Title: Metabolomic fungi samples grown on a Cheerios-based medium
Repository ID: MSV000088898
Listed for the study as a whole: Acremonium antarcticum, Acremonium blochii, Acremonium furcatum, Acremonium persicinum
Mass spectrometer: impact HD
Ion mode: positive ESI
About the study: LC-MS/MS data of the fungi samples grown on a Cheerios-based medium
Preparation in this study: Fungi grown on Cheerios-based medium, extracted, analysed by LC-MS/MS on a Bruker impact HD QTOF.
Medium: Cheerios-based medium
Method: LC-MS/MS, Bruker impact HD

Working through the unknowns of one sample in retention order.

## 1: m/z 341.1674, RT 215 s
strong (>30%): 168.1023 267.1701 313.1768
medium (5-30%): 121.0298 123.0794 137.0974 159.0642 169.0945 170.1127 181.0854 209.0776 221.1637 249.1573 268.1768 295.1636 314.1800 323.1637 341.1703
Formula: undetermined. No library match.

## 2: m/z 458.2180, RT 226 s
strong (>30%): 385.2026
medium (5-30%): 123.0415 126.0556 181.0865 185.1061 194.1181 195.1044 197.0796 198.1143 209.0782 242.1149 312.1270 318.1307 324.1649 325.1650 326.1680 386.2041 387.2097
By mass alone: 126.0556 C6H8NO2+. Formula: undetermined. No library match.

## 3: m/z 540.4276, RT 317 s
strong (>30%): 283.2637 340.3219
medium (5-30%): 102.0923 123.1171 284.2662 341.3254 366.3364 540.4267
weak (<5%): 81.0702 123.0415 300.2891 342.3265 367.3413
Likely formula C31H57NO6 ([M+H]+, ion C31H58NO6+). Class: Fatty Acyls.
Fragment ions: 102.0923 = C5H12NO+; 123.1171 = C9H15+; 283.2637 = C18H35O2+; 340.3219 = C21H42NO2+; 366.3364 = C23H44NO2+ loss of C8H14O4; 540.4267 = C31H58NO6+ (precursor)
Candidates for C31H57NO6 [M+H]+, with the chance of each: CCCCCCCCCCCCCCCC(=O)OCCN1C(C)(C)CC(OC(=O)CCC(=O)O)CC1(C)C (in silico): 23%; none of these: 77%

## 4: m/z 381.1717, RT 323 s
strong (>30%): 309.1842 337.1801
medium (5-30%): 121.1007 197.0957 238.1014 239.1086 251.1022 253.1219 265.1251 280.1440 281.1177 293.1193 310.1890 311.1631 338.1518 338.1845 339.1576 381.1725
Probably not a sample metabolite as such: calcium adduct ion, CaC16H34O5Cl+.

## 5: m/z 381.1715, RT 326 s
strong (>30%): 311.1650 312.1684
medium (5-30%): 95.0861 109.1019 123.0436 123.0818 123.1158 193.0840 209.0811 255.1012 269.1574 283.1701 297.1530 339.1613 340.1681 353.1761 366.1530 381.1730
Likely formula C23H24O5 ([M+H]+, ion C23H25O5+).
Fragment ions: 95.0861 = C7H11+; 109.1019 = C8H13+; 255.1012 = C16H15O3+ loss of C7H10O2; 283.1701 = C19H23O2+ loss of C4H2O3; 311.1650 = C20H23O3+ loss of C3H2O2; 339.1613 = C21H23O4+ loss of C2H2O; 340.1681 = C21H24O4+•; 353.1761 = C22H25O4+ loss of CO; 381.1730 = C23H25O5+ (precursor)
Candidates for C23H24O5 [M+H]+, with the chance of each: rotiorin, CCC(C)C=C(C)C=CC1=CC2=CC3=C(C(C)=O)C(=O)OC3(C)C(=O)C2=CO1: 34%; CCC(C)C=C(C)C=CC1=CC2=CC(=O)C3(C)OC(=O)C(C(C)=O)=C3C2=CO1: 20%; none of these: 46%

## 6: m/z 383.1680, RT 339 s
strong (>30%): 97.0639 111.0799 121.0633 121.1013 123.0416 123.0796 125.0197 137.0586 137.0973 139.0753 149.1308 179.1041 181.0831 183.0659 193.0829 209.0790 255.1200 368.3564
Best ion formula, uncertain: C19H27O8+. This scan alone may not settle the call.

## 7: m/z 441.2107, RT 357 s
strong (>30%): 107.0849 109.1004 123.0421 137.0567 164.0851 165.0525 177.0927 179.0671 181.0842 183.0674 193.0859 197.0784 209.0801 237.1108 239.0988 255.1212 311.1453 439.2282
Likely formula C20H34O9 ([M+Na]+, ion C20H34NaO9+).
Fragment ions: 107.0849 = C8H11+; 109.1004 = C8H13+; 165.0525 = C7H10NaO3+; 179.0671 = C8H12NaO3+; 181.0842 = C8H14NaO3+; 193.0859 = C11H13O3+; 197.0784 = C8H14NaO4+; 255.1212 = C11H20NaO5+ loss of C9H14O4; 311.1453 = C14H24NaO6+ loss of C6H10O3

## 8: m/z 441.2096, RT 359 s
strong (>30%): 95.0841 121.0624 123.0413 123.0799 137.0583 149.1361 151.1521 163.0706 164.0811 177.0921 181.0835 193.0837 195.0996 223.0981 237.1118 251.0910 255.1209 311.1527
Likely formula C20H34O9 ([M+Na]+, ion C20H34NaO9+). This scan alone may not settle the call.
Fragment ions: 121.0624 = C6H10NaO+; 123.0799 = C8H11O+; 177.0921 = C11H13O2+; 181.0835 = C8H14NaO3+; 193.0837 = C9H14NaO3+; 223.0981 = C12H15O4+; 255.1209 = C11H20NaO5+ loss of C9H14O4

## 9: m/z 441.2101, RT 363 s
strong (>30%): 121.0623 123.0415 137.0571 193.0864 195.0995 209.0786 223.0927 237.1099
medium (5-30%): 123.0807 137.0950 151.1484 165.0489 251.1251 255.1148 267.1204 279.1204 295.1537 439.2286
Likely formula C20H34O9 ([M+Na]+, ion C20H34NaO9+). This scan alone may not settle the call.
Fragment ions: 121.0623 = C6H10NaO+; 123.0807 = C8H11O+; 151.1484 = C11H19+; 193.0864 = C11H13O3+; 251.1251 = C12H20NaO4+ loss of C8H14O5; 267.1204 = C12H20NaO5+ loss of C8H14O4; 279.1204 = C13H20NaO5+ loss of C7H14O4

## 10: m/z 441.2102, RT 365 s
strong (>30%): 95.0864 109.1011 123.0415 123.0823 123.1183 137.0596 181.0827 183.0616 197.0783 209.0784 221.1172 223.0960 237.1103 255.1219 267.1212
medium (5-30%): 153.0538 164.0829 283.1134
Likely formula C20H34O9 ([M+Na]+, ion C20H34NaO9+). This scan alone may not settle the call.
Fragment ions: 95.0864 = C7H11+; 109.1011 = C8H13+; 164.0829 = C10H12O2+•; 181.0827 = C8H14NaO3+; 197.0783 = C8H14NaO4+; 221.1172 = C13H17O3+; 223.0960 = C12H15O4+; 267.1212 = C12H20NaO5+ loss of C8H14O4

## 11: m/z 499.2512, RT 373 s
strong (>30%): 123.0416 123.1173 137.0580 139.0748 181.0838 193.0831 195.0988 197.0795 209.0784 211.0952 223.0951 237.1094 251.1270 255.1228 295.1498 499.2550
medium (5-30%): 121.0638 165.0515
By mass alone: 123.1173 C9H15+. Formula: undetermined. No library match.

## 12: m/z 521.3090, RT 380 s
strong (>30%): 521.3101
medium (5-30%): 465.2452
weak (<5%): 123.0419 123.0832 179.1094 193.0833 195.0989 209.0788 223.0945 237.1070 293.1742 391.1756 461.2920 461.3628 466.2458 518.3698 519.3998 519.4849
Likely formula C27H46O8 ([M+Na]+, ion C27H46NaO8+). This scan alone may not settle the call.
Fragment ions: 193.0833 = C9H14NaO3+; 223.0945 = C10H16NaO4+; 391.1756 = C19H28NaO7+ loss of C8H18O; 461.2920 = C27H41O6+ loss of H5NaO2; 465.2452 = C23H38NaO8+ loss of C4H8; 521.3101 = C27H46NaO8+ (precursor)

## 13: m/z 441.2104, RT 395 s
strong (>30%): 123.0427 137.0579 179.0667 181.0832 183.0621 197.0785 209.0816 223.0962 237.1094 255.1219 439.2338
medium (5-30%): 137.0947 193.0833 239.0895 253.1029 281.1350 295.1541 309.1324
Likely formula C20H34O9 ([M+Na]+, ion C20H34NaO9+). This scan alone may not settle the call.
Fragment ions: 137.0947 = C7H14NaO+; 181.0832 = C8H14NaO3+; 183.0621 = C7H12NaO4+; 193.0833 = C9H14NaO3+; 197.0785 = C8H14NaO4+; 223.0962 = C12H15O4+; 239.0895 = C10H16NaO5+; 281.1350 = C13H22NaO5+ loss of C7H12O4; 295.1541 = C16H23O5+ loss of C4H11NaO4; 309.1324 = C14H22NaO6+ loss of C6H12O3

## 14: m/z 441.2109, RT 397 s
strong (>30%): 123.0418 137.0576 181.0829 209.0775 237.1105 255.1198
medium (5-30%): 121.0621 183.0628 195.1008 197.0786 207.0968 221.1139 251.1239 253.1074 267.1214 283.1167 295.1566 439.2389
Likely formula C20H34O9 ([M+Na]+, ion C20H34NaO9+). This scan alone may not settle the call.
Fragment ions: 121.0621 = C6H10NaO+; 181.0829 = C8H14NaO3+; 183.0628 = C7H12NaO4+; 197.0786 = C8H14NaO4+; 221.1139 = C11H18NaO3+; 253.1074 = C13H17O5+ loss of C7H17NaO4; 255.1198 = C11H20NaO5+ loss of C9H14O4

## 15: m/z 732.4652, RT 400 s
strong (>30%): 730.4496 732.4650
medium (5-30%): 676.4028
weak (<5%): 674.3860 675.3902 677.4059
Mass differences fit C4H8 to 676.4028. Candidate ion formulas, none certain: C48H62NO5+ (score 0.08, explains 95%). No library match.

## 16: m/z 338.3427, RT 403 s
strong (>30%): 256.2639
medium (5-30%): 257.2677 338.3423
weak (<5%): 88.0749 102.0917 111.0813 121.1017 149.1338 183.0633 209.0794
Likely formula C22H43NO ([M+H]+, ion C22H44NO+). This scan alone may not settle the call.
Fragment ions: 102.0917 = C5H12NO+; 256.2639 = C16H34NO+ loss of C6H10; 338.3423 = C22H44NO+ (precursor)

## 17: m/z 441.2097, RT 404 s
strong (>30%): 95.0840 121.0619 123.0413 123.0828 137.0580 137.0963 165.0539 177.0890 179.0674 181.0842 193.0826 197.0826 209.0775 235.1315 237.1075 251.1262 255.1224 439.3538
Likely formula C20H34O9 ([M+Na]+, ion C20H34NaO9+). This scan alone may not settle the call.
Fragment ions: 121.0619 = C6H10NaO+; 137.0963 = C9H13O+; 165.0539 = C9H9O3+; 177.0890 = C9H14NaO2+; 179.0674 = C8H12NaO3+; 181.0842 = C8H14NaO3+; 193.0826 = C9H14NaO3+; 235.1315 = C12H20NaO3+; 251.1262 = C12H20NaO4+ loss of C8H14O5; 255.1224 = C13H19O5+ loss of C7H15NaO4

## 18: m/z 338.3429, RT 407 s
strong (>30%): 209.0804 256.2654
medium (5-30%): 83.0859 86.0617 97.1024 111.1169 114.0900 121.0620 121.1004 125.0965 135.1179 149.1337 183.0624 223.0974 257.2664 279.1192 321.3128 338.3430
Ion formula C22H44NO+; adduct and structure open.

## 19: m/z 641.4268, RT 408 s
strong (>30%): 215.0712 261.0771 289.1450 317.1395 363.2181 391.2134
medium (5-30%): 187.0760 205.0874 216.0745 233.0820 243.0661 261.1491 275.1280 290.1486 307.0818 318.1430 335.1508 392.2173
Best ion formula, uncertain: C35H61O10+. Another ion of the same compound would help confirm this.
Fragment ions: 187.0760 = C12H11O2+; 205.0874 = C12H13O3+; 215.0712 = C13H11O3+; 233.0820 = C13H13O4+; 243.0661 = C14H11O4+; 261.0771 = C14H13O5+; 261.1491 = C16H21O3+; 275.1280 = C16H19O4+; 289.1450 = C17H21O4+; 307.0818 = C15H15O7+; 317.1395 = C18H21O5+; 335.1508 = C18H23O6+; 363.2181 = C21H31O5+

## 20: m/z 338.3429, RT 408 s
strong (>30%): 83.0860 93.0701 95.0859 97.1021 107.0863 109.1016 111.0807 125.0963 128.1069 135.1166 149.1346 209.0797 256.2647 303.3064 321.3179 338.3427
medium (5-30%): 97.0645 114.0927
Likely formula C22H43NO ([M+H]+, ion C22H44NO+).
Fragment ions: 83.0860 = C6H11+; 93.0701 = C7H9+; 95.0859 = C7H11+; 97.0645 = C6H9O+; 97.1021 = C7H13+; 107.0863 = C8H11+; 109.1016 = C8H13+; 111.0807 = C7H11O+; 125.0963 = C8H13O+; 128.1069 = C7H14NO+; 135.1166 = C10H15+; 256.2647 = C16H34NO+ loss of C6H10; 303.3064 = C22H39+ loss of H2O + NH3; 338.3427 = C22H44NO+ (precursor)

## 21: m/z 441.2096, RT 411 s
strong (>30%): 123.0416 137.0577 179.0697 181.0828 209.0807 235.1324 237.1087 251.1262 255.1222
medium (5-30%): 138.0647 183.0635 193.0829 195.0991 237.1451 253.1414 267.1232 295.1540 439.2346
Likely formula C20H34O9 ([M+Na]+, ion C20H34NaO9+). This scan alone may not settle the call.
Fragment ions: 179.0697 = C10H11O3+; 181.0828 = C8H14NaO3+; 183.0635 = C7H12NaO4+; 193.0829 = C9H14NaO3+; 235.1324 = C14H19O3+; 237.1451 = C12H22NaO3+; 251.1262 = C12H20NaO4+ loss of C8H14O5; 253.1414 = C12H22NaO4+ loss of C8H12O5; 267.1232 = C14H19O5+ loss of C6H15NaO4; 295.1540 = C16H23O5+ loss of C4H11NaO4

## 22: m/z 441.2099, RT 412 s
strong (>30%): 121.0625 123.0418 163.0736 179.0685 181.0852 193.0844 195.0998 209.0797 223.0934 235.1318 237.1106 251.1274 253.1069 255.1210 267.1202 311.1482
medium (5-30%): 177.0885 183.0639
Likely formula C20H34O9 ([M+Na]+, ion C20H34NaO9+). This scan alone may not settle the call.
Fragment ions: 121.0625 = C6H10NaO+; 163.0736 = C8H12NaO2+; 177.0885 = C9H14NaO2+; 179.0685 = C8H12NaO3+; 181.0852 = C10H13O3+; 183.0639 = C7H12NaO4+; 193.0844 = C9H14NaO3+; 223.0934 = C10H16NaO4+; 251.1274 = C14H19O4+ loss of C6H15NaO5; 253.1069 = C13H17O5+ loss of C7H17NaO4; 255.1210 = C11H20NaO5+ loss of C9H14O4; 267.1202 = C12H20NaO5+ loss of C8H14O4

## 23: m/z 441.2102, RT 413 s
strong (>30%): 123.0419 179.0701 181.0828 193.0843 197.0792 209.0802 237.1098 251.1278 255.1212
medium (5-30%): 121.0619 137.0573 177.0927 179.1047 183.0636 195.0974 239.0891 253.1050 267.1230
Likely formula C20H34O9 ([M+Na]+, ion C20H34NaO9+). This scan alone may not settle the call.
Fragment ions: 121.0619 = C6H10NaO+; 179.0701 = C10H11O3+; 179.1047 = C9H16NaO2+; 181.0828 = C8H14NaO3+; 183.0636 = C7H12NaO4+; 193.0843 = C9H14NaO3+; 197.0792 = C8H14NaO4+; 239.0891 = C10H16NaO5+; 251.1278 = C14H19O4+ loss of C6H15NaO5; 253.1050 = C11H18NaO5+ loss of C9H16O4; 255.1212 = C11H20NaO5+ loss of C9H14O4; 267.1230 = C14H19O5+ loss of C6H15NaO4

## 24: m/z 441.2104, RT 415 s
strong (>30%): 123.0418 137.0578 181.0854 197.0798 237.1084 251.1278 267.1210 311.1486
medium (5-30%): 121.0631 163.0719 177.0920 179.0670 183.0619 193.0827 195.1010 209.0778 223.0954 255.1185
Likely formula C20H34O9 ([M+Na]+, ion C20H34NaO9+).
Fragment ions: 121.0631 = C6H10NaO+; 177.0920 = C11H13O2+; 179.0670 = C8H12NaO3+; 181.0854 = C10H13O3+; 193.0827 = C9H14NaO3+; 197.0798 = C8H14NaO4+; 251.1278 = C14H19O4+ loss of C6H15NaO5; 267.1210 = C12H20NaO5+ loss of C8H14O4

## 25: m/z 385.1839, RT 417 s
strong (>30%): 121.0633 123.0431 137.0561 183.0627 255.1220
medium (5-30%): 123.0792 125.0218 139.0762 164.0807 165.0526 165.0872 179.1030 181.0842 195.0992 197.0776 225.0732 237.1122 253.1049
Best ion formula, uncertain: C17H30NaO8+.
Fragment ions: 121.0633 = C6H10NaO+; 123.0792 = C6H12NaO+; 125.0218 = C4H6NaO3+; 139.0762 = C8H11O2+; 165.0526 = C7H10NaO3+; 181.0842 = C8H14NaO3+; 183.0627 = C7H12NaO4+; 197.0776 = C8H14NaO4+ loss of C9H16O4; 225.0732 = C9H14NaO5+ loss of C8H16O3; 253.1049 = C11H18NaO5+ loss of C6H12O3
